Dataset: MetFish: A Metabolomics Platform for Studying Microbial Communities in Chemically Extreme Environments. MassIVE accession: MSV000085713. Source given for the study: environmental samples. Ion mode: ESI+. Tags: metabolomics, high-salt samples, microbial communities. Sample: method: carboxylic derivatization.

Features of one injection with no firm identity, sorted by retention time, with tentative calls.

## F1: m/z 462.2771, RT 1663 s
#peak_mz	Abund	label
57.0706	31
84.0813	61	C5H10N+
86.0969	481	C5H12N+
131.0487	26
146.0963	32
170.0962	602	C12H12N+
171.1037	103	C12H13N+•
172.1117	35
174.0911	267	C11H12NO+
186.0912	56	C12H12NO+
202.0861	61	C12H12NO2+
234.0581	139	C12H12NO2S+
319.1469	125
336.1736	999
337.1765	95
462.2811	41	C25H40N3O3S+ (precursor)
Annotation: C25H40N3O3S+; most likely C25H39N3O3S as [M+H]+. No structure assigned. Likely class: Naphthalenes.
Candidates for C25H39N3O3S [M+H]+, with the chance of each: CCCCCCCC(=O)NCCCCCNS(=O)(=O)c1cccc2c(N(C)C)cccc12 (in silico), p=15%; not listed, p=85%

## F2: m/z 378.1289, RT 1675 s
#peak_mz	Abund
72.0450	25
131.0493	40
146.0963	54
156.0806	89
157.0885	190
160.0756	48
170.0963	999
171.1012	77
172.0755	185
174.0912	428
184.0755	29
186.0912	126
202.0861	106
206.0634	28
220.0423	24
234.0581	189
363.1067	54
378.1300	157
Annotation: Likely calcium adduct ion: CaC14H25N3O5Na+.

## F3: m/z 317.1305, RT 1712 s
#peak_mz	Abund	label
82.0655	38	C5H8N+
83.0734	200
98.0605	72	C5H8NO+
132.0808	36	C9H10N+
155.0700	174
157.0884	152	C11H11N+•
160.0756	54	C10H10NO+
170.0962	282	C12H12N+
171.1040	581	C12H13N+•
172.0755	133	C11H10NO+
172.1055	36
174.0911	203	C11H12NO+
203.0939	211	C12H13NO2+•
218.0633	30	C12H12NOS+ loss of C5H9NO
220.0788	45	C12H14NOS+ loss of C5H7NO
234.0581	55	C12H12NO2S+ loss of C5H9N
302.1080	76
317.1313	999	C17H21N2O2S+ (precursor)
Annotation: C17H21N2O2S+; most likely C17H20N2O2S as [M+H]+. No structure assigned.

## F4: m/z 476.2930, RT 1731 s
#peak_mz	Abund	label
57.0706	170	C4H9+
71.0861	280	C5H11+
84.0812	39
86.0969	361	C5H12N+
170.0962	335	C12H12N+
171.1039	53
172.1118	39
174.0913	103	C11H12NO+
186.0908	27
202.0861	24
234.0581	99	C12H12NO2S+
285.1160	33
319.1476	99	C17H23N2O2S+
336.1737	999
337.1768	91
476.2953	67	C26H42N3O3S+ (precursor)
Annotation: C26H42N3O3S+; most likely C26H41N3O3S as [M+H]+. No structure assigned. Likely class: Naphthalenes.

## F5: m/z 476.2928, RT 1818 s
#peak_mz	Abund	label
84.0813	32
86.0969	429	C5H12N+
146.0961	21
170.0961	447	C12H12N+
171.1037	67
172.1121	39
174.0912	181	C11H12NO+
186.0909	30
202.0860	39
234.0580	120	C12H12NO2S+
319.1468	120
336.1735	999
337.1764	96
476.2948	40	C26H42N3O3S+ (precursor)
Annotation: C26H42N3O3S+; most likely C26H41N3O3S as [M+H]+. No structure assigned. Likely class: Naphthalenes.

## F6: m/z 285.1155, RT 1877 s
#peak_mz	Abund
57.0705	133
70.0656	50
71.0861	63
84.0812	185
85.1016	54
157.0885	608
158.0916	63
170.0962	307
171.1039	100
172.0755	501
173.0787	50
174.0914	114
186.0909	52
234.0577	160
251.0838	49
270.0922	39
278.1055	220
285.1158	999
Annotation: By mass alone: 85.1016 C6H13+, 84.0812 C5H10N+, 71.0861 C5H11+, 70.0656 C4H8N+.

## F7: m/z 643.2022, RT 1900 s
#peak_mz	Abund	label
135.0804	295	C9H11O+
136.0504	128	C6H6N3O+
164.0704	89	C9H10NO2+
167.9934	482
173.0960	196	C12H13O+
177.0907	75	C11H13O2+
179.9935	125
191.1064	196	C12H15O2+
191.9933	38
206.0087	70
207.1014	313	C12H15O3+
208.1121	66
210.0042	141	C9H8NOS2+
224.0195	999	C10H10NOS2+
224.1061	56
225.0227	47
506.1448	47
524.1552	68	C31H26NO5S+
Annotation: C34H35N4O5S2+; most likely C34H34N4O5S2 as [M+H]+. No structure assigned. Likely class: Benzothiazoles.

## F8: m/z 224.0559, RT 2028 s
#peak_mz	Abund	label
57.0706	38
149.0232	105
167.9935	999	C7H6NS2+ loss of C4H8
168.9967	37
224.0560	383	C11H14NS2+ (precursor)
Annotation: C11H14NS2+; most likely C11H13NS2 as [M+H]+. No structure assigned.
Candidates for C11H13NS2 [M+H]+, with the chance of each: Butylcaptax, CCCCSc1nc2ccccc2s1, p=15%; 2-tert-butylsulfanyl-1,3-benzothiazole, CC(C)(C)Sc1nc2ccccc2s1, p=7%; 2-(2-methylpropylsulfanyl)-1,3-benzothiazole, CC(C)CSc1nc2ccccc2s1, p=6%; not listed, p=72%

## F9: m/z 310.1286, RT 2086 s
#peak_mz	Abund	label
55.0549	28
57.0705	31
69.0705	327	C5H9+
83.0860	139	C6H11+
167.9934	999	C7H6NS2+
168.9965	39
292.1183	185
Annotation: C16H24NOS2+; most likely C16H23NOS2 as [M+H]+. No structure assigned.

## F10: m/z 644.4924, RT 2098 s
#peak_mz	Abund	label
57.0706	244	C4H9+
69.0705	24
71.0861	243	C5H11+
73.0654	88	C4H9O+
85.1016	185	C6H13+
87.0445	87	C4H7O2+
89.0601	999	C4H9O2+
97.1015	27
99.1171	25
117.0912	56	C6H13O2+
133.0858	385	C6H13O3+
177.1120	74	C8H17O4+
Annotation: [M+NH4]+ of C32H66O11; a weak lead is CCCCCCCCCCCCOCCOCCOCCOCCOCCOCCOCCOCCOCCOCCO or something close to it.
Candidates for C32H66O11 [M+NH4]+, with the chance of each: CCCCCCCCCCCCOCCOCCOCCOCCOCCOCCOCCOCCOCCOCCO, p=33%; not listed, p=67%

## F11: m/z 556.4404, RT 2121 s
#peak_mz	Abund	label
57.0706	248	C4H9+
71.0861	245	C5H11+
73.0654	70	C4H9O+
85.1016	172	C6H13+
87.0445	47	C4H7O2+
89.0601	999	C4H9O2+
97.1016	21
99.1173	25
117.0911	41	C6H13O2+
133.0859	377	C6H13O3+
177.1120	59	C8H17O4+
Annotation: [M+NH4]+ of C28H58O9; a weak lead is Octaethylene glycol monododecyl ether, CCCCCCCCCCCCOCCOCCOCCOCCOCCOCCOCCOCCO or something close to it. Likely class: Organooxygen compounds.
Candidates for C28H58O9 [M+NH4]+, with the chance of each: Octaethylene glycol monododecyl ether, CCCCCCCCCCCCOCCOCCOCCOCCOCCOCCOCCOCCO, p=44%; not listed, p=56%

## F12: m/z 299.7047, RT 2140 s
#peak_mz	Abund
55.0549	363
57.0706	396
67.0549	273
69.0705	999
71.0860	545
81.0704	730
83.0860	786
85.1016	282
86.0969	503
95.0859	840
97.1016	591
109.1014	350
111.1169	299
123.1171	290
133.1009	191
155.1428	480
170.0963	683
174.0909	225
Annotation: By mass alone: 97.1016 C7H13+, 95.0859 C7H11+, 86.0969 C5H12N+, 85.1016 C6H13+, 83.0860 C6H11+, 81.0704 C6H9+, 71.0860 C5H11+, 69.0705 C5H9+.

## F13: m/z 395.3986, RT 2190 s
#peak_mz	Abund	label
58.0658	537	C3H8N+
73.0289	21
81.0703	45	C6H9+
84.0813	999	C5H10N+
116.0709	27
123.1169	547	C9H15+
134.0811	26
140.1429	25
256.2631	93
322.3102	169
323.3143	21
350.3044	23
378.3726	100
395.3994	253	C25H51N2O+ (precursor)
Annotation: [M+H]+ of C25H50N2O; a weak lead is N-(2,2,6,6-tetramethylpiperidin-4-yl)hexadecanamide, CCCCCCCCCCCCCCCC(=O)NC1CC(C)(C)NC(C)(C)C1 or something close to it. Likely class: Fatty Acyls.
Candidates for C25H50N2O [M+H]+, with the chance of each: N-(2,2,6,6-tetramethylpiperidin-4-yl)hexadecanamide, CCCCCCCCCCCCCCCC(=O)NC1CC(C)(C)NC(C)(C)C1, p=41%; not listed, p=59%

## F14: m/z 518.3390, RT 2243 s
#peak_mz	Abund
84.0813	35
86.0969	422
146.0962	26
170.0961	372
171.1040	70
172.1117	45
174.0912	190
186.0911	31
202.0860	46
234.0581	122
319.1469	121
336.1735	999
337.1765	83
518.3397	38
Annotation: C29H48N3O3S+; most likely C29H47N3O3S as [M+H]+. No structure assigned.

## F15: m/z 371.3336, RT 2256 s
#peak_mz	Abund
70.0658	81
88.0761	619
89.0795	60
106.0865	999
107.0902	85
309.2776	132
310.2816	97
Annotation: Likely the lipid FA 18:1 amide of diethanolamine (C22H43NO3, [M+H]+). The selected precursor is its M+1 isotope peak.

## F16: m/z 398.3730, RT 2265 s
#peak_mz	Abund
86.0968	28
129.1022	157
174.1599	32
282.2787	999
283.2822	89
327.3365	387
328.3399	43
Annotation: Tentative composition C23H48N3O2+.

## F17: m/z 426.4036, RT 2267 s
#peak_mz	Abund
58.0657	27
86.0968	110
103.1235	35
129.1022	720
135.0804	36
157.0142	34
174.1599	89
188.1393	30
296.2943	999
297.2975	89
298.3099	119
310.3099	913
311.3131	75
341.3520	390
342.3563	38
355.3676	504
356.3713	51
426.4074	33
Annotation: By mass alone: 129.1022 C6H13N2O+, 86.0968 C5H12N+.

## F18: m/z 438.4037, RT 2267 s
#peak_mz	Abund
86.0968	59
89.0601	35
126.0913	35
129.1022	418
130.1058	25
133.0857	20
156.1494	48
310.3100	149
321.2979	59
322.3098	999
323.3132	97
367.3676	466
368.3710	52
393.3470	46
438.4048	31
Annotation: By mass alone: 129.1022 C6H13N2O+, 86.0968 C5H12N+.

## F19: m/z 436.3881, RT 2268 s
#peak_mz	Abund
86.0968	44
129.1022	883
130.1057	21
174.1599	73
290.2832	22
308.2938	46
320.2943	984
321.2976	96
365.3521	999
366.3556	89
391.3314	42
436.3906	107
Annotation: Tentative composition C26H50N3O2+.

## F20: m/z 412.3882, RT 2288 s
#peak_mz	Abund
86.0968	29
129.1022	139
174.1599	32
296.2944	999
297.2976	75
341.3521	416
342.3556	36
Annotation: Tentative composition C24H50N3O2+.

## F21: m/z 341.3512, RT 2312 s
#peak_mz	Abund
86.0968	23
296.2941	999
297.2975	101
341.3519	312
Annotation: Composition C21H45N2O+; not identified further.

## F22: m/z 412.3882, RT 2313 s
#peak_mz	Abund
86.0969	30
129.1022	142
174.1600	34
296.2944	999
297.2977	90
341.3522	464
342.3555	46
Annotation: Tentative composition C24H50N3O2+.

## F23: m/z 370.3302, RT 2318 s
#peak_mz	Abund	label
69.0705	22
70.0657	72	C4H8N+
81.0705	23
86.0969	31
88.0761	550	C4H10NO+
106.0865	999	C4H12NO2+
116.1070	21
309.2783	183
324.3256	399
325.3289	158
352.3205	34
Annotation: Likely the lipid FA 18:1 amide of diethanolamine (C22H43NO3, [M+H]+).

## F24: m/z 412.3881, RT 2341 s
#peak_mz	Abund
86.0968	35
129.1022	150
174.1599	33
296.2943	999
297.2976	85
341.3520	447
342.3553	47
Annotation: Tentative composition C24H50N3O2+.

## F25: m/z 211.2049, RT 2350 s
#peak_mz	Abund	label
55.0549	55	C4H7+
57.0706	999	C4H9+
58.0738	23
67.0549	194	C5H7+
69.0705	203	C5H9+
71.0862	681	C5H11+
81.0704	247	C6H9+
83.0860	59	C6H11+
85.1017	295	C6H13+
95.0860	416	C7H11+
97.1017	31
109.1014	166	C8H13+
123.1169	36
Annotation: [M+H-H2O]+ of C14H28O2; a weak lead is Myristic acid, CCCCCCCCCCCCCC(=O)O or something close to it. Likely class: Fatty Acyls.
Candidates for C14H28O2 [M+H-H2O]+, with the chance of each: Myristic acid, CCCCCCCCCCCCCC(=O)O, p=35%; 2-hydroxytetradecan-5-one, CCCCCCCCCC(=O)CCC(C)O, p=8%; 1-hydroxytetradecan-4-one, CCCCCCCCCCC(=O)CCCO, p=5%; not listed, p=52%
